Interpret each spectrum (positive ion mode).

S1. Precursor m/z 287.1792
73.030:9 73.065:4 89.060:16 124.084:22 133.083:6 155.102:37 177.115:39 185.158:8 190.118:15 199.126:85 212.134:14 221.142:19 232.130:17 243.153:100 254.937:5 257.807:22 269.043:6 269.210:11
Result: Formula: undetermined. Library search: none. Observed at 882 s.

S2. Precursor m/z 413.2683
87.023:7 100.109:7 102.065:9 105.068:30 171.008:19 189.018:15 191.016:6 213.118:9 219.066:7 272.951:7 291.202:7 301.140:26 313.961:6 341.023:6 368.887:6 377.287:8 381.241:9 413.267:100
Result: Tentative composition C24H38NaO4+. Observed at 809 s.

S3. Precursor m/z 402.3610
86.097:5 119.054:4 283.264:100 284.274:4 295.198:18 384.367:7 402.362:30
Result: Formula candidates: C23H48NO4+ (44% of fragment height). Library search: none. Observed at 962 s.

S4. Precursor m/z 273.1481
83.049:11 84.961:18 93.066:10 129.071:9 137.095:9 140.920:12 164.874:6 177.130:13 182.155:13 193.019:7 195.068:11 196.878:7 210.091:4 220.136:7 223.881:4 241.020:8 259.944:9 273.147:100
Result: Tentative composition C15H22NaO3+. This ion alone may not settle the call. Observed at 816 s.

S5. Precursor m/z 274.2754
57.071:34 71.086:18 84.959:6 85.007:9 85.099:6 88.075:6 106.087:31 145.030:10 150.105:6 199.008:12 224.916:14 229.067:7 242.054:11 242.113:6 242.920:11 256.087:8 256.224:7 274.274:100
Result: Likely formula C16H35NO2 ([M+H]+, ion C16H36NO2+). Observed at 788 s.

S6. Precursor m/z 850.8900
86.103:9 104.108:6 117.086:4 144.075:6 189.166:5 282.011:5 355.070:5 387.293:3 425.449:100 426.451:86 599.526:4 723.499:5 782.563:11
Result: Formula: undetermined. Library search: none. Observed at 1031 s.

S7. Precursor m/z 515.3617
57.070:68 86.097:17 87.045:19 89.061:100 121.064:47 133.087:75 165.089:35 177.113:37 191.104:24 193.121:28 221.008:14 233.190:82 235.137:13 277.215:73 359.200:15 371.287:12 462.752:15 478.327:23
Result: Formula: undetermined. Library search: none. Observed at 998 s.

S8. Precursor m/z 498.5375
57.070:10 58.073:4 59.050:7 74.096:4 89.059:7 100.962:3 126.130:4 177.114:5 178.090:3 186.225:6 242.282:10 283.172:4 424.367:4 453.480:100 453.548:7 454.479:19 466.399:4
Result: Precursor loses C2H7N to 453.480. Formula candidates: C31H68N3O+ (56% of fragment height). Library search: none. Observed at 980 s.

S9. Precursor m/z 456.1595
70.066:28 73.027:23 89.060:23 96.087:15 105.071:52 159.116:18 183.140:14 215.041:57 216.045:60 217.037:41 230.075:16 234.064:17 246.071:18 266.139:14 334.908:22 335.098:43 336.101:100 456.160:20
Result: Formula candidates: C19H26N3O10+ (88% of fragment height). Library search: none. Observed at 805 s.

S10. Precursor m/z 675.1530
60.078:4 67.014:5[C2H4NaO+] 80.055:6 89.061:8[C4H9O2+] 113.060:5[C6H9O2+] 175.109:4[C10H16NaO+] 204.071:8 207.066:57[C11H11O4+] 270.104:4 281.082:15 338.852:8 353.252:5 364.205:6 437.221:8 440.231:5 473.119:8 643.246:8 675.152:100[precursor]
Result: Tentative composition C29H32NaO17+. Confidence 0.57. Observed at 932 s.

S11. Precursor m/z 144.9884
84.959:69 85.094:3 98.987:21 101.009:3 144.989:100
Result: Likely inorganic or metal-containing ion. Confidence 0.80. Observed at 819 s.

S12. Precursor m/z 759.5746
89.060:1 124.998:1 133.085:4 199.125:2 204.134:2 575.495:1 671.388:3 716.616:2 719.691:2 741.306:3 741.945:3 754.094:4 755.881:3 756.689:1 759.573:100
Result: Tentative composition C42H81NO8P+. What was isolated is the M+1 isotope of that ion. Observed at 905 s.

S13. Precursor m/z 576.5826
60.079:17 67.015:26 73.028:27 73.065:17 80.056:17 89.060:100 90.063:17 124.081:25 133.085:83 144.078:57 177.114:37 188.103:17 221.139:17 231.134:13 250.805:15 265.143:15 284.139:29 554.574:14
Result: Formula: undetermined. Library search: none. Observed at 787 s.

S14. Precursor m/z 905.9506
270.025:6 425.449:89[C27H57N2O+] 426.454:12 453.483:29[C29H61N2O+] 481.510:100[C31H65N2O+] 482.513:6 673.877:3 754.529:3 840.522:3 903.617:4
Result: Tentatively 1-dodecyl-3-hexadecylurea, CCCCCCCCCCCCCCCCNC(=O)NCCCCCCCCCCCC or a related isomer (C29H60N2O, [2M+H]+). This ion alone may not settle the call. Confidence 0.55. Observed at 1021 s.

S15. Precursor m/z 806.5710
86.097:5[C5H12N+] 89.060:6 146.983:3 184.074:100 185.074:3 453.477:3 478.341:3 623.499:10 721.484:3 747.494:9[C43H72O8P+ (C3H9N lost)] 770.424:4 806.569:16[precursor]
Result: Likely formula C46H80NO8P ([M+H]+, ion C46H81NO8P+). Class: Glycerophospholipids. Confidence 0.86. Observed at 960 s.

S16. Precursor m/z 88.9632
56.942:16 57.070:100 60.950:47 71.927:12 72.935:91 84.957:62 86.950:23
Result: Likely inorganic or metal-containing ion. This scan alone may not settle the call. Confidence 0.76. Observed at 857 s.

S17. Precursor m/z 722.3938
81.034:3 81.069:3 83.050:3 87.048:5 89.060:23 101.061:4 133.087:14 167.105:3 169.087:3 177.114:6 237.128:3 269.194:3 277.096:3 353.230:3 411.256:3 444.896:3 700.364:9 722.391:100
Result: Formula: undetermined. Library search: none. Observed at 720 s.

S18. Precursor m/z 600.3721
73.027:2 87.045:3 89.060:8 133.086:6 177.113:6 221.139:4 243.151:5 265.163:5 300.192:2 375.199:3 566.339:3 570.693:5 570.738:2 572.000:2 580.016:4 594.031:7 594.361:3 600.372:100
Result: Formula: undetermined. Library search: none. Observed at 757 s.

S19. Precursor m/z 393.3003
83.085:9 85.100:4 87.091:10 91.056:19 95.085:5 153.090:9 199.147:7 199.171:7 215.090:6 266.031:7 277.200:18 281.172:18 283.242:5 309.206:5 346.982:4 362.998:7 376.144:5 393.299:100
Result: Tentative composition C24H41O4+. Observed at 949 s.

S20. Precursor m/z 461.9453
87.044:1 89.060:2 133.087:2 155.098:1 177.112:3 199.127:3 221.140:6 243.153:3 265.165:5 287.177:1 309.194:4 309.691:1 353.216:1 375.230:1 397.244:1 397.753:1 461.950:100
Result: Formula: undetermined. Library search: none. Observed at 718 s.

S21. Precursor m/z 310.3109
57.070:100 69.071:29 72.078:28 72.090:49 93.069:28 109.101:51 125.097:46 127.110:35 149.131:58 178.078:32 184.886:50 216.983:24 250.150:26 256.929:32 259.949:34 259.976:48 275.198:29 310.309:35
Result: Tentative composition C20H40NO+. Much of the strong signal is not assigned to this ion. Observed at 858 s.

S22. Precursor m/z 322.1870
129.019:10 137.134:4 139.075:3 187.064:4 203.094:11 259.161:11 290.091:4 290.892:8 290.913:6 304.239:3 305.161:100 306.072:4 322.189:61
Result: Precursor loses NH3 to 305.161. Formula candidates: C14H28NO7+ (51% of fragment height); C18H28NO2S+ (60% of fragment height). The first would be C14H24O7 as [M+NH4]+. Assuming C14H28NO7+: main product ions: 305.161 C14H25O7+, 137.134 C10H17+, 129.019 C5H5O4+. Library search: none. Observed at 815 s.

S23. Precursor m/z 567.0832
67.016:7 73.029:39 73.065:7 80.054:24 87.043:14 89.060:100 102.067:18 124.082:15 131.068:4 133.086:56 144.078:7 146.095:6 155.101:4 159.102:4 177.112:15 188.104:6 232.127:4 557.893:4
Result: Formula: undetermined. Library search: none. Observed at 787 s.

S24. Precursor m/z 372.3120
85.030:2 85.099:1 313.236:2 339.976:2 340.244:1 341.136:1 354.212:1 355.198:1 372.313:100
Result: Tentative composition C21H42NO4+. Observed at 920 s.

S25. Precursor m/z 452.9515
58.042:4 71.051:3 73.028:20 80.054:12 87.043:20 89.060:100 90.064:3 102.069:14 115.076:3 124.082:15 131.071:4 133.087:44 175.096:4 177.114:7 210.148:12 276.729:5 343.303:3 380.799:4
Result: Formula: undetermined. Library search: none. Observed at 716 s.

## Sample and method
Organism or sample type: Mus musculus
Instrument: 6545 Q-TOF LC/MS
Treatment: LPS-induced ARDS, no EV
Material: bronchoalveolar lavage fluid
Health: ARDS model
Extract: chloroform-methanol-water (1:3:1)
Latitude and longitude as deposited: 40.00 N, 83.02 W
Study: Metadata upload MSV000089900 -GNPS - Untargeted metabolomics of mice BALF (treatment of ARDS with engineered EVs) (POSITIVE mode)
Keywords: BALF, Mouse, ARDS, Extracellular vesicles
